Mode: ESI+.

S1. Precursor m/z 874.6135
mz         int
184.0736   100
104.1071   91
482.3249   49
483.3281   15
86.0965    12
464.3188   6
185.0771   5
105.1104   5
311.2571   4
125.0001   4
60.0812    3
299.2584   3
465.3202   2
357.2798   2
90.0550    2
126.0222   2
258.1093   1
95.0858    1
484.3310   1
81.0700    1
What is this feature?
Small ions: 104.1071 C5H14NO+, 86.0965 C5H12N+. Commonly read as 104.1071 (choline), though other structures fit. No formula scored well. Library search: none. tR 5.1 min.

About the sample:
Species: Mus musculus
Acquired on: Q-Exactive
Preparation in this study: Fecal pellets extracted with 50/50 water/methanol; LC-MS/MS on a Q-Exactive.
Extract: 50/50 water/methanol
Cage: 6
Treatment: intermittent hypoxia (IHH)
Material: feces
Setting: In chamber
Time: collection 5
Genotype: LDLR knockout
Dose: 6 weeks
Medium: high-fat diet
Latitude and longitude as deposited: 32.84 N, 117.26 W
Project: Mouse Fecal Metabolites
